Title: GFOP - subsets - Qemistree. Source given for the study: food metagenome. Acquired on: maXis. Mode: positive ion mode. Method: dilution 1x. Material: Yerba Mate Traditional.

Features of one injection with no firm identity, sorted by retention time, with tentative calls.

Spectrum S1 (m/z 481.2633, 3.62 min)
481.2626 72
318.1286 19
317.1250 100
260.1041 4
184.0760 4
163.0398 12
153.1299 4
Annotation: Tentative composition C20H42NaO11+. This ion alone may not settle the call.

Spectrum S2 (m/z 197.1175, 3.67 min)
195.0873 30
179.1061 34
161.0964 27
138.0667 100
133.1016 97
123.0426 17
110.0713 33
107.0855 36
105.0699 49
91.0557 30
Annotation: Tentatively Loliolide, CC1(C)CC(O)CC2(C)OC(=O)C=C12 (C11H16O3, [M+H]+). Estimated probability 0.65.
Structure candidates for C11H16O3 [M+H]+, most likely first: Loliolide, CC1(C)CC(O)CC2(C)OC(=O)C=C12 65% | CC1(C)CC2=CC(=O)OC2C(C)(O)C1 6% | not listed 29%
Annotated peaks: 179.1061 = C11H15O2+ | 161.0964 = C11H13O+ | 138.0667 = C8H10O2+• | 133.1016 = C10H13+ | 107.0855 = C8H11+ | 105.0699 = C8H9+

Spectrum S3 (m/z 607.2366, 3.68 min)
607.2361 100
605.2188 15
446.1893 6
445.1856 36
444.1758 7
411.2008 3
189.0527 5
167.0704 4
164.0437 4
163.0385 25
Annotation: Tentatively COc1cc(CC(CO)C(CO)Cc2cc(OC)c(OC3OC(CO)C(O)C(O)C3O)c(OC)c2)cc(OC)c1O or a related isomer (C28H40O13, [M+Na]+). Estimated probability 0.50.
Structure candidates for C28H40O13 [M+Na]+, most likely first: COc1cc(CC(CO)C(CO)Cc2cc(OC)c(OC3OC(CO)C(O)C(O)C3O)c(OC)c2)cc(OC)c1O 41% | COc1cc(CC(CO)C(COC2OC(CO)C(O)C(O)C2O)Cc2cc(OC)c(O)c(OC)c2)cc(OC)c1O 18% | COCC(Cc1cc(OC)c(O)c(OC)c1)C(COC1OC(CO)C(O)C(O)C1O)Cc1cc(O)c(O)c(OC)c1 3% | not listed 38%
Annotated peaks: 607.2361 = C28H40NaO13+ (precursor) | 445.1856 = C24H29O8+ | 444.1758 = C22H29NaO8+• | 189.0527 = C9H10NaO3+ | 167.0704 = C9H11O3+ | 163.0385 = C9H7O3+

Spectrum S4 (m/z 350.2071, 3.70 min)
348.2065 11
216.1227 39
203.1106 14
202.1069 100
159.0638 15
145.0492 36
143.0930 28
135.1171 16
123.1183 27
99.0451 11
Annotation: Likely formula C18H27N3O4 ([M+H]+, ion C18H28N3O4+). A better scan would help confirm this. Estimated probability 0.81.
Structure candidates for C18H27N3O4 [M+H]+, most likely first: Leu-Ala-Phe, CC(C)CC(N)C(=O)NC(C)C(=O)NC(Cc1ccccc1)C(=O)O 5% | Ile-Ala-Phe, CCC(C)C(N)C(=O)NC(C)C(=O)NC(Cc1ccccc1)C(=O)O 5% | not listed 90%
Annotated peaks: 216.1227 = C10H18NO4+ | 202.1069 = C9H16NO4+ | 145.0492 = C6H9O4+ | 135.1171 = C10H15+ | 99.0451 = C5H7O2+

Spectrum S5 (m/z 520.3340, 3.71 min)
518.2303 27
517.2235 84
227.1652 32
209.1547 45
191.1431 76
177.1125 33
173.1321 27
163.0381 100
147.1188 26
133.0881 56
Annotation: Tentative composition C22H50NO12+. Estimated probability 0.76.
Annotated peaks: 227.1652 = C13H23O3+ | 209.1547 = C13H21O2+ | 191.1431 = C13H19O+ | 177.1125 = C8H17O4+ | 173.1321 = C13H17+

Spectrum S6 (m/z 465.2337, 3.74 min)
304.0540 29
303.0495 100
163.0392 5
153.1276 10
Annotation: Composition C21H37O11+; not identified further. A better scan would help confirm this. Some main peaks are unassigned, so the spectrum may be mixed.

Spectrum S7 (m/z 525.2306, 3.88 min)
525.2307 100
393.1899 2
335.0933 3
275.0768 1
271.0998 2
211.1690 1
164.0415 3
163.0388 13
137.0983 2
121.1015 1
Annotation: Likely formula C24H38O11 ([M+Na]+, ion C24H38NaO11+). A better scan would help confirm this. Estimated probability 0.90.
Structure candidates for C24H38O11 [M+Na]+, most likely first: CC1=C(C=CC(C)OC2OC(COC3OCC(O)C(O)C3O)C(O)C(O)C2O)C(C)(C)CC(=O)C1 17% | CC(=O)C=CC1=C(C)CC(OC2OC(COC3OCC(O)(CO)C3O)C(O)C(O)C2O)CC1(C)C 8% | not listed 75%
Annotated peaks: 525.2307 = C24H38NaO11+ (precursor) | 393.1899 = C19H30NaO7+ | 275.0768 = C11H15O8+ | 211.1690 = C13H23O2+ | 163.0388 = C9H7O3+ | 121.1015 = C9H13+

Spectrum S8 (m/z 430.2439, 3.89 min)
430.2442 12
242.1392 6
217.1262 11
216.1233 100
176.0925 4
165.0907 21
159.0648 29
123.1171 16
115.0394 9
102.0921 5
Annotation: Likely COC(=O)CCC(=O)OCCN1C(C)(C)CC(OC(=O)CCC(=O)OC)CC1(C)C (C21H35NO8, [M+H]+). Class: Carboxylic acids and derivatives. Estimated probability 0.77.
Structure candidates for C21H35NO8 [M+H]+, most likely first: COC(=O)CCC(=O)OCCN1C(C)(C)CC(OC(=O)CCC(=O)OC)CC1(C)C 77% | not listed 23%
Annotated peaks: 430.2442 = C21H36NO8+ (precursor) | 242.1392 = C12H20NO4+ | 216.1233 = C10H18NO4+ | 176.0925 = C7H14NO4+ | 165.0907 = C10H13O2+ | 159.0648 = C7H11O4+ from *CCOC(=O)CCC(=O)OC | 123.1171 = C9H15+ | 115.0394 = C5H7O3+ from *C(=O)CCC(=O)OC | 102.0921 = C5H12NO+

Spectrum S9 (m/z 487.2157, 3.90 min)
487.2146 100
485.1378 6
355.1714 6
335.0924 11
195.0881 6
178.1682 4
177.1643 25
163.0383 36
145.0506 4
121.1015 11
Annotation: Likely formula C21H36O11 ([M+Na]+, ion C21H36NaO11+). A better scan would help confirm this. Estimated probability 0.92.
Annotated peaks: 487.2146 = C21H36NaO11+ (precursor) | 177.1643 = C13H21+ | 163.0383 = C9H7O3+ | 145.0506 = C6H9O4+ | 121.1015 = C9H13+

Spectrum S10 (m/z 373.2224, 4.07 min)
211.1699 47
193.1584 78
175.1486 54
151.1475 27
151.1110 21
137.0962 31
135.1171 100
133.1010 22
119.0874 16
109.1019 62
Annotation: Likely formula C19H32O7 ([M+H]+, ion C19H33O7+). Class: Fatty Acyls. Estimated probability 0.97.
Structure candidates for C19H32O7 [M+H]+, most likely first: CC1=CC(=O)CC(C)(C)C1CCC(C)OC1OC(CO)C(O)C(O)C1O 12% | not listed 88%
Annotated peaks: 211.1699 = C13H23O2+ | 193.1584 = C13H21O+ | 175.1486 = C13H19+ | 151.1475 = C11H19+ | 151.1110 = C10H15O+ | 137.0962 = C9H13O+ | 135.1171 = C10H15+ | 133.1010 = C10H13+ | 109.1019 = C8H13+

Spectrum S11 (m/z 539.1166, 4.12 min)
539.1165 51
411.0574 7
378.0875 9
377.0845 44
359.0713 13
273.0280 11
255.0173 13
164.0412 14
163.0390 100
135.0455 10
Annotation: [M+Na]+ of C25H24O12; probably Isochlorogenic acid A, O=C(C=Cc1ccc(O)c(O)c1)OC1CC(O)(C(=O)O)CC(OC(=O)C=Cc2ccc(O)c(O)c2)C1O or a near isomer. A better scan would help confirm this. Estimated probability 0.77.
Structure candidates for C25H24O12 [M+Na]+, most likely first: Isochlorogenic acid A, O=C(C=Cc1ccc(O)c(O)c1)OC1CC(O)(C(=O)O)CC(OC(=O)C=Cc2ccc(O)c(O)c2)C1O 10% | 1,4-Dicaffeoylquinic acid, O=C(C=Cc1ccc(O)c(O)c1)OC1C(O)CC(OC(=O)C=Cc2ccc(O)c(O)c2)(C(=O)O)CC1O 8% | O=C(C=Cc1ccc(O)c(O)c1)OC1CC(O)(C(=O)O)CC(O)C1OC(=O)C=Cc1cccc(O)c1O 4% | 3,4-di-O-caffeoylquinic acid, O=C(C=Cc1ccc(O)c(O)c1)OC1CC(O)(C(=O)O)CC(O)C1OC(=O)C=Cc1ccc(O)c(O)c1 3% | Cynarin, O=C(C=Cc1ccc(O)c(O)c1)OC1CC(OC(=O)C=Cc2ccc(O)c(O)c2)(C(=O)O)CC(O)C1O 3% | not listed 72%
Annotated peaks: 539.1165 = C25H24NaO12+ (precursor) | 411.0574 = C17H15O12+ | 377.0845 = C16H18NaO9+ | 163.0390 = C9H7O3+

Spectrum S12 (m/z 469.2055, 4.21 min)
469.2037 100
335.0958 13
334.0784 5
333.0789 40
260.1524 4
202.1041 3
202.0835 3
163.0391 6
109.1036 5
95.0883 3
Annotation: Tentative composition C21H34NaO10+. A better scan would help confirm this. Estimated probability 0.70.
Annotated peaks: 469.2037 = C21H34NaO10+ (precursor) | 335.0958 = C11H20NaO10+ | 333.0789 = C11H18NaO10+ | 163.0391 = C9H7O3+

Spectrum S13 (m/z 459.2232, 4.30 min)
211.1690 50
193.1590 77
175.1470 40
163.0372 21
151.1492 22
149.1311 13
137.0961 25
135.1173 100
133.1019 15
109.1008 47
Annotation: Tentatively CC1=CC(=O)CC(C)(C)C1CCC(C)OC1OC(COC(=O)CC(=O)O)C(O)C(O)C1O or a related isomer (C22H34O10, [M+H]+). Class: Fatty Acyls. Estimated probability 0.68.
Structure candidates for C22H34O10 [M+H]+, most likely first: CC1=CC(=O)CC(C)(C)C1CCC(C)OC1OC(COC(=O)CC(=O)O)C(O)C(O)C1O 68% | not listed 32%
Annotated peaks: 211.1690 = C13H23O2+ | 193.1590 = C13H21O+ | 151.1492 = C11H19+ | 137.0961 = C9H13O+ | 135.1173 = C10H15+ | 133.1019 = C10H13+ | 109.1008 = C8H13+

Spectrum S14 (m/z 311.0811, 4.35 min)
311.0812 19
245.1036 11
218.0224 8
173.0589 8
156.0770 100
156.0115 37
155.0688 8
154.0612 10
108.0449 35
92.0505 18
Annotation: Likely Sulfadimethoxine, COc1cc(NS(=O)(=O)c2ccc(N)cc2)nc(OC)n1 (C12H14N4O4S, [M+H]+). Class: Benzene and substituted derivatives. Estimated probability 0.79.
Structure candidates for C12H14N4O4S [M+H]+, most likely first: Sulfadimethoxine, COc1cc(NS(=O)(=O)c2ccc(N)cc2)nc(OC)n1 79% | sulphamoprine, COc1cc(OC)nc(NS(=O)(=O)c2ccc(N)cc2)n1 9% | Sulfadoxine, COc1ncnc(NS(=O)(=O)c2ccc(N)cc2)c1OC 5% | not listed 7%
Annotated peaks: 311.0812 = C12H15N4O4S+ (precursor) | 245.1036 = C12H13N4O2+ | 218.0224 = C6H8N3O4S+ from *S(=O)(=O)Nc1cc(OC)nc(OC)n1 | 156.0770 = C6H10N3O2+ from *Nc1cc(OC)nc(OC)n1 | 156.0115 = C6H6NO2S+ from *S(=O)(=O)c1ccc(N)cc1 | 154.0612 = C6H8N3O2+ from *Nc1cc(OC)nc(OC)n1 | 108.0449 = C6H6NO+ | 92.0505 = C6H6N+ from *c1ccc(N)cc1

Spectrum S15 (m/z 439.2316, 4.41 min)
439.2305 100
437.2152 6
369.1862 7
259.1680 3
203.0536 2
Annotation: Tentative composition C21H36NaO8+. A better scan would help confirm this.
